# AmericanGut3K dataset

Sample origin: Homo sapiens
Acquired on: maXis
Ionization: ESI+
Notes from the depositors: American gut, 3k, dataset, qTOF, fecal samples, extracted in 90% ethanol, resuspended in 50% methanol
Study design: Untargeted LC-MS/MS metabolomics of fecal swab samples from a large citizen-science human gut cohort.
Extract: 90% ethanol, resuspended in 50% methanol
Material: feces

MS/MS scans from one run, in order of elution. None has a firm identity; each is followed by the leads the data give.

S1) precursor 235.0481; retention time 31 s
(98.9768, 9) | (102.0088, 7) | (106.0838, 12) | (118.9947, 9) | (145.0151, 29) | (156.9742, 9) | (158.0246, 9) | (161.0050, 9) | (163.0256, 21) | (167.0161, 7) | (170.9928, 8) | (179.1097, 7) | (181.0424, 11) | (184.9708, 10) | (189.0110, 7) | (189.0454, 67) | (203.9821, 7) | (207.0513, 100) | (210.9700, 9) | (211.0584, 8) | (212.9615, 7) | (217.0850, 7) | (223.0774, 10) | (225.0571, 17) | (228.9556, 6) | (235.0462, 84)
Reads as metal adduct ion. This scan alone may not settle the call.

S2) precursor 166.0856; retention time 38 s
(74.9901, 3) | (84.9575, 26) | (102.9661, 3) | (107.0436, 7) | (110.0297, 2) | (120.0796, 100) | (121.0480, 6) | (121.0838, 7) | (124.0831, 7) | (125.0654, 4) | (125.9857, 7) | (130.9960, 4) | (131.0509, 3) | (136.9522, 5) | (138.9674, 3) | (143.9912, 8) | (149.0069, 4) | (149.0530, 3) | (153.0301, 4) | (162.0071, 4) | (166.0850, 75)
Likely Phenylalanine, NC(Cc1ccccc1)C(=O)O (C9H11NO2, [M+H]+). This scan alone may not settle the call.
Possible structures for C9H11NO2 [M+H]+ (probability): Phenylalanine, NC(Cc1ccccc1)C(=O)O 0.82; not listed 0.18
Fragment ions: 120.0796: C8H10N+ phenylalanine immonium; 166.0850: C9H12NO2+ precursor

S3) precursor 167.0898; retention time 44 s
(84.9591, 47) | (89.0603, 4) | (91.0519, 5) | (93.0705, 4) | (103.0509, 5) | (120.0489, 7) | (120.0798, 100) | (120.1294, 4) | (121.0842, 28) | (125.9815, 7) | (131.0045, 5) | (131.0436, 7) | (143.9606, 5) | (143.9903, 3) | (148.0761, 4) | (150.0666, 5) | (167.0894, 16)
Likely Phenylalanine, NC(Cc1ccccc1)C(=O)O (C9H11NO2, [M+H]+). What was isolated is the M+1 isotope of that ion.

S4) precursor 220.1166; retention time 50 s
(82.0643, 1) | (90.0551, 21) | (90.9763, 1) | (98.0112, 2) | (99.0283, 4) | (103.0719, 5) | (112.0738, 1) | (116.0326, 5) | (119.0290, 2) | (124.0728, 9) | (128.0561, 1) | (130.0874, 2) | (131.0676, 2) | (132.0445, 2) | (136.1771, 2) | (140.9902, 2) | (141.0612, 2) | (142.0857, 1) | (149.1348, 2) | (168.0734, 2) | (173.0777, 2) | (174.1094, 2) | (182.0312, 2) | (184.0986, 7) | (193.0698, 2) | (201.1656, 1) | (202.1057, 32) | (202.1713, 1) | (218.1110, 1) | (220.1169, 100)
Likely pantothenic acid, CC(C)(CO)C(O)C(=O)NCCC(=O)O (C9H17NO5, [M+H]+). Likely class: Organooxygen compounds. This scan alone may not settle the call.
Possible structures for C9H17NO5 [M+H]+ (probability): pantothenic acid, CC(C)(CO)C(O)C(=O)NCCC(=O)O 0.83; not listed 0.17
Fragment ions: 90.0551: C3H8NO2+ (loss of C6H10O3); 132.0445: C8H6NO+ (loss of CH12O4); 142.0857: C7H12NO2+ (loss of C2H6O3); 202.1057: C9H16NO4+ (loss of H2O); 220.1169: C9H18NO5+ precursor

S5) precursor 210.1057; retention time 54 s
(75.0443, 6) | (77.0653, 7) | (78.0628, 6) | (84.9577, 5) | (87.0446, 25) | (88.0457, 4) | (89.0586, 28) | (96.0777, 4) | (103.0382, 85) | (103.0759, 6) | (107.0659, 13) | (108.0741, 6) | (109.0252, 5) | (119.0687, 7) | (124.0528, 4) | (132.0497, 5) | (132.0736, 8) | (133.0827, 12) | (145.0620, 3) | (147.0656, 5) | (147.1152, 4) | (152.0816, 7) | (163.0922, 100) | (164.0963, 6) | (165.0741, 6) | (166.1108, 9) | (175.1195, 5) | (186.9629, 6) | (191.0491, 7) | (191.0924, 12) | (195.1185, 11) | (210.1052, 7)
No confident match or formula.

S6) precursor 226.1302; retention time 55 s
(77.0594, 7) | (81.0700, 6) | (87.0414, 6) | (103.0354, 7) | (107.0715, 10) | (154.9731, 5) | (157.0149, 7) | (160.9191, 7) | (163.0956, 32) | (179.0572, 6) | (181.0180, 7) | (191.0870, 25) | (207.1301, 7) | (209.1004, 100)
Small ions: 81.0700 C6H9+, 77.0594 C3H9O2+.

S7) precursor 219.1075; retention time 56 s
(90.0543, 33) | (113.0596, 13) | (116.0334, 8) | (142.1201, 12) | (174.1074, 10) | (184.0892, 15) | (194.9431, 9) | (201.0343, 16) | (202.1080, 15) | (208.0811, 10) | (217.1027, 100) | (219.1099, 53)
Small ions: 116.0334 C4H6NO3+, 90.0543 C3H8NO2+.

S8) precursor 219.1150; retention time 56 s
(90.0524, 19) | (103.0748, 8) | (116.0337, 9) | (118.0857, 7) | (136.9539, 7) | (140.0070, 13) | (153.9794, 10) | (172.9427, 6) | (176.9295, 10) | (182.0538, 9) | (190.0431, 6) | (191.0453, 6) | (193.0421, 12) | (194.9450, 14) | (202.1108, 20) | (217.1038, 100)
Small ions: 118.0857 C5H12NO2+.

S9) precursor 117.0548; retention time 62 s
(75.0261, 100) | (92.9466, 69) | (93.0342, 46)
Ion C5H9O3+, likely [M+H]+ of C5H8O3; structure open.

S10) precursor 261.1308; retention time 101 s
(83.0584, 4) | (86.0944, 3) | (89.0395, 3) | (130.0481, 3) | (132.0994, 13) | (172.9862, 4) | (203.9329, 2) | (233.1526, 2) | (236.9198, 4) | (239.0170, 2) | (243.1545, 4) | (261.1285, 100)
The ion is C10H22NaO6+. Another ion of the same compound would help confirm this.

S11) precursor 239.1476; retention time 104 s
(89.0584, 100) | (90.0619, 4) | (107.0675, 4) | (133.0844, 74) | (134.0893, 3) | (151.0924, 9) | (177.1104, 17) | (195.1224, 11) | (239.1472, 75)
The ion is C10H23O6+. This scan alone may not settle the call.

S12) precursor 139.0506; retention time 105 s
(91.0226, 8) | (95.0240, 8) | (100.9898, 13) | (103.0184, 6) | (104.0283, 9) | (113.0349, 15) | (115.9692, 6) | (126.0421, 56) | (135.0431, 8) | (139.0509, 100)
Ion C6H7N2O2+, likely [M+H]+ of C6H6N2O2; structure open. This scan alone may not settle the call.
Possible structures for C6H6N2O2 [M+H]+ (probability): 3-Nitroaniline, Nc1cccc([N+](=O)[O-])c1 0.10; 6-diazo-5-hydroxycyclohex-2-en-1-one, [N-]=[N+]=C1C(=O)C=CCC1O 0.04; not listed 0.86
Fragment ions: 95.0240: C4H3N2O+ (loss of C2H4O); 113.0349: C4H5N2O2+ (loss of C2H2); 126.0421: C5H6N2O2+•; 139.0509: C6H7N2O2+ precursor

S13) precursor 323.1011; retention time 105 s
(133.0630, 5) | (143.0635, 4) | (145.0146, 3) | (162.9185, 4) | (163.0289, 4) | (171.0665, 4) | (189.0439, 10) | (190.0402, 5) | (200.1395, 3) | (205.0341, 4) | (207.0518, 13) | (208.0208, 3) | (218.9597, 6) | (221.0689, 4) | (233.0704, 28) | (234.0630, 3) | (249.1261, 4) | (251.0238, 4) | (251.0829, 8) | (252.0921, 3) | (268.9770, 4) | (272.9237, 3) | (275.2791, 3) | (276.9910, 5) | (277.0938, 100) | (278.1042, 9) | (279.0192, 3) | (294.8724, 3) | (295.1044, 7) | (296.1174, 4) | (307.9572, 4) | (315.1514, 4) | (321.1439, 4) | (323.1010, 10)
Reads as metal adduct ion.

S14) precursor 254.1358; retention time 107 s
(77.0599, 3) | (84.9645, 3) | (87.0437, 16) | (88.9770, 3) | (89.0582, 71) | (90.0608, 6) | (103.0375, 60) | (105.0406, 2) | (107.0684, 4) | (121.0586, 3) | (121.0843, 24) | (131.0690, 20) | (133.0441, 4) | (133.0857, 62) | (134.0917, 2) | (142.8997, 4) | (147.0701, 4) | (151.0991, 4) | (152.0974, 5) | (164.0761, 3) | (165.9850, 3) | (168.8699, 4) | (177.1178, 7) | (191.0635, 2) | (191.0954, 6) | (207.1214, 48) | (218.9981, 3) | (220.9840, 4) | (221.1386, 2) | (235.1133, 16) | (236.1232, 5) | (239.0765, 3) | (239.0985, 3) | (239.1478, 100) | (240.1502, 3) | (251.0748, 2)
The ion is C11H21NNaO4+. Another ion of the same compound would help confirm this.

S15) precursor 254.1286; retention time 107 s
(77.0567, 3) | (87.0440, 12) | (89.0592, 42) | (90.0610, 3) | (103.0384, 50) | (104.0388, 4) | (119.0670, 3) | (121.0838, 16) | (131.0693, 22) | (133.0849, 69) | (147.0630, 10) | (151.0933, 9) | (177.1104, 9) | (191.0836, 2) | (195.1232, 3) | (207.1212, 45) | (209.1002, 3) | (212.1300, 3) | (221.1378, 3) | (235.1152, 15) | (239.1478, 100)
Unassigned.

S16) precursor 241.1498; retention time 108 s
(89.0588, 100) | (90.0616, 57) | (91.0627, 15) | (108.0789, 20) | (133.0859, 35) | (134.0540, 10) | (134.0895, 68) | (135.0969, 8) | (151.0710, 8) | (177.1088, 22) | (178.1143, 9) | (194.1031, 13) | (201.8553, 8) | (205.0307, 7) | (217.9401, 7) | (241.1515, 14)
Small ions: 89.0588 C4H9O2+.
